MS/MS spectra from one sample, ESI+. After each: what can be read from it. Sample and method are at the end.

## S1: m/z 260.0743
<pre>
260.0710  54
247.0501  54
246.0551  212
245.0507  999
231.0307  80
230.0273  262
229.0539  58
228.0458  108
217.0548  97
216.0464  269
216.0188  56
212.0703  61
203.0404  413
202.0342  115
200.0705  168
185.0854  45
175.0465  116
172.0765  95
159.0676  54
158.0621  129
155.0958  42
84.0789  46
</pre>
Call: Formula candidates: C14H14NO2S+ 0.63. If right, neutral C14H13NO2S, [M+H]+. If C14H14NO2S+: assigned ions: 230.0273 C12H8NO2S+, 212.0703 C13H10NO2+, 200.0705 C12H10NO2+, 172.0765 C11H10NO+. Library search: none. RT 3.3 min.

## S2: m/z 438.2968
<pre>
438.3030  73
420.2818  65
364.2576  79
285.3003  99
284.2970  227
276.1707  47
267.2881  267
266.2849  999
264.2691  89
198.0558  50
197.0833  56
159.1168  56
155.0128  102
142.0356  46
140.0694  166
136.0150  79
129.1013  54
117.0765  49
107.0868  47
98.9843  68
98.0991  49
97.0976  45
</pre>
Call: A weak lead: LPE O-16:1, C21H44NO6P, [M+H]+. RT 3.7 min.
Fragment ions: 98.9843 = H4O4P+; 107.0868 = C8H11+; 159.1168 = C12H15+; 264.2691 = C18H34N+; 266.2849 = C18H36N+; 284.2970 = C18H38NO+; 438.3030 = C21H45NO6P+ precursor

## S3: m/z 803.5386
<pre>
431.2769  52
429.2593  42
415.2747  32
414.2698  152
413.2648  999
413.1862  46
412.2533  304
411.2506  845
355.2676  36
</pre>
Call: The ion is C48H76NaO8+. RT 3.0 min.

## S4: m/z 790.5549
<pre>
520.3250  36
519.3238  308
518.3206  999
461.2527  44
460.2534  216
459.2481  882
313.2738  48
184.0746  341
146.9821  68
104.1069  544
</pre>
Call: A weak lead: PC 34:2;O2, C42H80NO10P, [M+H]+. A better scan would help confirm this. RT 3.7 min.
Fragment ions: 104.1069 = C5H14NO+; 184.0746 = C5H15NO4P+; 313.2738 = C19H37O3+; 461.2527 = C19H42O10P+

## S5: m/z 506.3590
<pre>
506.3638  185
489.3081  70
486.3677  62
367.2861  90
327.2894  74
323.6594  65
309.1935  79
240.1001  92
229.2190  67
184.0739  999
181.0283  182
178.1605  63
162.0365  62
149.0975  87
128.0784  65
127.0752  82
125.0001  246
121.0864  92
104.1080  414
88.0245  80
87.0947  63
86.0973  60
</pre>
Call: A weak lead: LPC O-18:2, C26H52NO6P, [M+H]+. RT 4.0 min.
Fragment ions: 86.0973 = C5H12N+; 104.1080 = C5H14NO+; 121.0864 = C5H13O3+; 125.0001 = C2H6O4P+; 127.0752 = C7H11O2+; 149.0975 = C10H13O+; 178.1605 = C12H20N+; 184.0739 = C5H15NO4P+; 240.1001 = C8H19NO5P+; 327.2894 = C20H39O3+; 506.3638 = C26H53NO6P+ precursor

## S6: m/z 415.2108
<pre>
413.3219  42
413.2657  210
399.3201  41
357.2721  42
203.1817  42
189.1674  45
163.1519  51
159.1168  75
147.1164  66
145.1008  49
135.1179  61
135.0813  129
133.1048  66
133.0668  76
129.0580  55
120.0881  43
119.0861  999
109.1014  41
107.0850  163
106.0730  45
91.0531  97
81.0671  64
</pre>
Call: Likely formula C24H30O6 ([M+H]+, ion C24H31O6+). RT 3.0 min.
Fragment ions: 107.0850 = C8H11+; 109.1014 = C8H13+; 119.0861 = C9H11+; 135.0813 = C9H11O+; 135.1179 = C10H15+; 145.1008 = C11H13+; 147.1164 = C11H15+; 159.1168 = C12H15+

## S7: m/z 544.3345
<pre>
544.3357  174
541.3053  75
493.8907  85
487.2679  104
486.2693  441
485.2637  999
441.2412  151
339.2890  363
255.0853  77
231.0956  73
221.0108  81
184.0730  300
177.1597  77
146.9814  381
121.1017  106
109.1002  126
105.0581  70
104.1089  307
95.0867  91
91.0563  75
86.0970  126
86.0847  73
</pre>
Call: Likely formula C26H52NO7P ([M+Na]+, ion C26H52NNaO7P+). RT 3.7 min.
Fragment ions: 86.0970 = C5H12N+; 95.0867 = C7H11+; 121.1017 = C9H13+; 146.9814 = C2H5NaO4P+; 485.2637 = C23H43NaO7P+ (C3H9N lost); 544.3357 = C26H52NNaO7P+ precursor

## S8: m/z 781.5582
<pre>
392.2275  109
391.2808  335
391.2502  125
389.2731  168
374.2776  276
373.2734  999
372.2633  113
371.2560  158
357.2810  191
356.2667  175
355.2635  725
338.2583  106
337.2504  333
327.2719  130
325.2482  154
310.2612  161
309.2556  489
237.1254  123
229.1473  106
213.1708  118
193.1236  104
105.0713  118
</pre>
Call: The ion is C48H77O8+. RT 3.0 min.

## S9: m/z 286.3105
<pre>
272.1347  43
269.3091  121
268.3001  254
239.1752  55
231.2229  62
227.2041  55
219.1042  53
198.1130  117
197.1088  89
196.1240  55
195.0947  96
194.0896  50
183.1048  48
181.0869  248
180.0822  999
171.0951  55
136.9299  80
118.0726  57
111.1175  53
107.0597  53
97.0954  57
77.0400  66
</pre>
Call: The ion is C18H40NO+. A better scan would help confirm this. Much of the strong signal is not assigned to this ion. RT 4.2 min.

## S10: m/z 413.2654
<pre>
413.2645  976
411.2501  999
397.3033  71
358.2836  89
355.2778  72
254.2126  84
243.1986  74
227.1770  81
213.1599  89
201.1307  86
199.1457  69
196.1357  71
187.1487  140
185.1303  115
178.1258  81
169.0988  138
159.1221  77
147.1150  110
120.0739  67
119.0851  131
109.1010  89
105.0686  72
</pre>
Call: Fragments with one fitting formula: 119.0851 C9H11+, 109.1010 C8H13+. Formula candidates: C24H38NaO4+ 0.19. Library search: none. RT 3.0 min.

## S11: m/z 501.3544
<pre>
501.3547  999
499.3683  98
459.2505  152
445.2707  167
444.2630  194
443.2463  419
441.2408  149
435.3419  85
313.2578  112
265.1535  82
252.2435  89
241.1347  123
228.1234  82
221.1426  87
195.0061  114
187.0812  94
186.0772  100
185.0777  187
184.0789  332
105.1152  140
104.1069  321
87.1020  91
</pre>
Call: Ion formula probably C29H50NaO5+. Another ion of the same compound would help confirm this. Much of the strong signal is not assigned to this ion. RT 3.8 min.

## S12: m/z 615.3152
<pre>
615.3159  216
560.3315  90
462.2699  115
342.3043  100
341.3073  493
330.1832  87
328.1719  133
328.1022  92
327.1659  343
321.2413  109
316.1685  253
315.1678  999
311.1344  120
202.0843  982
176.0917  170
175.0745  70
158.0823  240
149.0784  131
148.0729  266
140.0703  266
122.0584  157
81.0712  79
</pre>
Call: Likely formula C33H44N4O6 ([M+Na]+, ion C33H44N4NaO6+). A better scan would help confirm this. RT 4.1 min.
Fragment ions: 122.0584 = C5H9NNaO+; 140.0703 = C7H10NO2+; 158.0823 = C7H12NO3+; 176.0917 = C7H14NO4+; 202.0843 = C10H13NNaO2+; 615.3159 = C33H44N4NaO6+ precursor
Structure candidates for C33H44N4O6 [M+Na]+, most likely first: 0.45 Urobilinogen, CCC1=C(C)C(Cc2[nH]c(Cc3[nH]c(CC4NC(=O)C(C)=C4CC)c(C)c3CCC(=O)O)c(CCC(=O)O)c2C)NC1=O; 0.13 CCC1=C(C)C(Cc2[nH]c(Cc3[nH]c(CC4NC(=O)C(CC)=C4C)c(C)c3CCC(=O)O)c(CCC(=O)O)c2C)NC1=O; 0.42 not listed

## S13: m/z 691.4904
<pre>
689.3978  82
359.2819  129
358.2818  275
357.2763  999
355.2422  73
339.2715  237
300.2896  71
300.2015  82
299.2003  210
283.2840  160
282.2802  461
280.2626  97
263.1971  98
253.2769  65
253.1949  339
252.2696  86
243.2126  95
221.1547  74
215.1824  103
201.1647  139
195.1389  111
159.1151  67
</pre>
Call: Formula candidates: C39H67N2O8+ 0.10. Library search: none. RT 3.4 min.

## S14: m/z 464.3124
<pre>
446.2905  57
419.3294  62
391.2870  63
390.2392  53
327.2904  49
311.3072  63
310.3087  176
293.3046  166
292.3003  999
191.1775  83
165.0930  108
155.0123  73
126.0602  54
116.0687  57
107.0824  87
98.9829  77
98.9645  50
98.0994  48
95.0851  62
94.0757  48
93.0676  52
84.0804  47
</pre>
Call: Likely the lipid LPE O-18:2 (C23H46NO6P, [M+H]+). RT 3.9 min.
Fragment ions: 84.0804 = C5H10N+; 95.0851 = C7H11+; 292.3003 = C20H38N+; 327.2904 = C20H39O3+; 390.2392 = C19H37NO5P+ (C4H10O lost)

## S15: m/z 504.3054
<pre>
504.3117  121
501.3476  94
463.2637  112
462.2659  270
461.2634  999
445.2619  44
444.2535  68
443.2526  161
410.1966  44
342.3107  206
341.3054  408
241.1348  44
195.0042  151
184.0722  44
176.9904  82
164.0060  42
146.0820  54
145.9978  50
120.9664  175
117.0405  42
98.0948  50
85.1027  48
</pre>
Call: A weak lead: LPE 18:0, C23H48NO7P, [M+Na]+. RT 4.2 min.
Fragment ions: 145.9978 = C2H6NNaO3P+; 146.0820 = C6H12NO3+; 195.0042 = C3H9NaO6P+; 341.3054 = C21H41O3+; 443.2526 = C21H41NaO6P+ (C2H7NO lost); 461.2634 = C21H43NaO7P+ (C2H5N lost); 504.3117 = C23H48NNaO7P+ precursor

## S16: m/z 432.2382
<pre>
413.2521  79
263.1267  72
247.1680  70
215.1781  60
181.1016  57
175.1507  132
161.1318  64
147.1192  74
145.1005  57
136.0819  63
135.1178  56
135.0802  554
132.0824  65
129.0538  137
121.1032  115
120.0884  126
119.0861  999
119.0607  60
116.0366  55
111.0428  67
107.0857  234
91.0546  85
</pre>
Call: Ion formula probably C24H34NO6+. RT 3.1 min.
Fragment ions: 91.0546 = C7H7+; 107.0857 = C8H11+; 119.0861 = C9H11+; 135.0802 = C9H11O+; 135.1178 = C10H15+; 181.1016 = C14H13+

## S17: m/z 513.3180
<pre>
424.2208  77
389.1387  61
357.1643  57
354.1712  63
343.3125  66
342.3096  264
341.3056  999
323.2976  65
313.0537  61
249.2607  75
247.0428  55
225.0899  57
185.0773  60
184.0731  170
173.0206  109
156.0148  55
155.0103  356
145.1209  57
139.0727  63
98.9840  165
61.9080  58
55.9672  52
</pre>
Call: Likely the lipid LPG 18:0 (C24H49O9P, [M+H]+). RT 4.2 min.
Fragment ions: 98.9840 = H4O4P+; 155.0103 = C3H8O5P+; 173.0206 = C3H10O6P+; 184.0731 = C9H12O4+•; 225.0899 = C8H18O5P+; 323.2976 = C21H39O2+; 341.3056 = C21H41O3+

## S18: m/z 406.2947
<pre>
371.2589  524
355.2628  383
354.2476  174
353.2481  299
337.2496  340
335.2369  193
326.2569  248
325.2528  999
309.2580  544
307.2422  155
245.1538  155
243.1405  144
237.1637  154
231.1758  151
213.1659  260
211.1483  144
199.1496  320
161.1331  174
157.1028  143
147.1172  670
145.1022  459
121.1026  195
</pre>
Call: Likely formula C24H36O4 ([M+NH4]+, ion C24H40NO4+). Likely class: Steroids and steroid derivatives. RT 3.0 min.
Fragment ions: 121.1026 = C9H13+; 145.1022 = C11H13+; 147.1172 = C11H15+; 161.1331 = C12H17+; 199.1496 = C15H19+; 211.1483 = C16H19+; 231.1758 = C16H23O+; 245.1538 = C16H21O2+; 307.2422 = C23H31+ (CH9NO4 lost); 309.2580 = C23H33+ (CH7NO4 lost); 325.2528 = C23H33O+ (CH7NO3 lost); 335.2369 = C24H31O+ (H9NO3 lost); 353.2481 = C24H33O2+ (2 H2O + NH3 lost); 371.2589 = C24H35O3+ (H2O + NH3 lost)
Structure candidates, most likely first: 0.49 3,12-Diketocholanic acid, CC(CCC(=O)O)C1CCC2C3CCC4CC(=O)CCC4(C)C3CC(=O)C12C as [M+NH4]+; 0.04 CC(CCC(N)=O)C1CCC2C3C(O)CC4CC(O)CCC4(C)C3CC(=O)C12C as [M+H]+; 0.03 7,12-Dioxo-5beta-cholan-24-oic acid, CC(CCC(=O)O)C1CCC2C3C(=O)CC4CCCCC4(C)C3CC(=O)C12C as [M+NH4]+; 0.44 not listed

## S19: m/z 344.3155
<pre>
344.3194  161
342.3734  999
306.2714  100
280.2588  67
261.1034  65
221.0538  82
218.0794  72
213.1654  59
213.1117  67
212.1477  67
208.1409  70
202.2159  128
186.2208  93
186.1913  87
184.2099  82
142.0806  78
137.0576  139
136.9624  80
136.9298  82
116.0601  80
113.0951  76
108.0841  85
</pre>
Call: Ion formula probably C20H42NO3+. Much of the strong signal is not assigned to this ion. RT 3.4 min.

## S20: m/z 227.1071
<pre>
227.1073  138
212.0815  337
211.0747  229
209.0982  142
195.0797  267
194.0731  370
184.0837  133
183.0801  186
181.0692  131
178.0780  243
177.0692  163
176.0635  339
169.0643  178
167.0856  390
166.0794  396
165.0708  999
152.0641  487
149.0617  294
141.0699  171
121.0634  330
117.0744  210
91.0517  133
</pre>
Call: Likely formula C15H14O2 ([M+H]+, ion C15H15O2+). A better scan would help confirm this. RT 3.1 min.
Fragment ions: 141.0699 = C11H9+ (C4H6O2 lost); 165.0708 = C13H9+ (C2H6O2 lost); 167.0856 = C13H11+ (C2H4O2 lost); 169.0643 = C12H9O+ (C3H6O lost); 176.0635 = C14H8+•; 178.0780 = C14H10+•; 183.0801 = C13H11O+ (C2H4O lost); 194.0731 = C14H10O+•; 211.0747 = C14H11O2+ (CH4 lost); 227.1073 = C15H15O2+ precursor
Structure candidates for C15H14O2 [M+H]+, most likely first: 0.27 Pinosylvin methyl ether, COc1cc(O)cc(C=Cc2ccccc2)c1; 0.04 2-methoxy-5-[(E)-2-phenylethenyl]phenol, COc1ccc(C=Cc2ccccc2)cc1O; 0.04 5-methoxy-2-[(E)-2-phenylethenyl]phenol, COc1ccc(C=Cc2ccccc2)c(O)c1; 0.65 not listed

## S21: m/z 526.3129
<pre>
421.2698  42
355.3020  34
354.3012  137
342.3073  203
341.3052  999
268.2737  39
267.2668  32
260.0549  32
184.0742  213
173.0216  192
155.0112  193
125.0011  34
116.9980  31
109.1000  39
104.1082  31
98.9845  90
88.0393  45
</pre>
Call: A weak lead: LPS 18:0, C24H48NO9P, [M+H]+. RT 4.0 min.
Fragment ions: 88.0393 = C3H6NO2+; 98.9845 = H4O4P+; 155.0112 = C3H8O5P+; 173.0216 = C3H10O6P+; 184.0742 = C5H15NO4P+; 341.3052 = C21H41O3+; 354.3012 = C21H40NO3+

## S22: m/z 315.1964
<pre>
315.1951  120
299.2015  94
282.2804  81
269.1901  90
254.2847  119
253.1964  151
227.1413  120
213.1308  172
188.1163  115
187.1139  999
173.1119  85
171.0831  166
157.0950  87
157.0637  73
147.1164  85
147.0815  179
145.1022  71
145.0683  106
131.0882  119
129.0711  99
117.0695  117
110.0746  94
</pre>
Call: The ion is C20H27O3+. Much of the strong signal is not assigned to this ion. RT 3.5 min.

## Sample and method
Species: Mus musculus
Mass spectrometer: impact
Material: feces
Genotype: ApoE knockout
Data set: ApoE-Knockout Mice Hypoxia Antibiotics
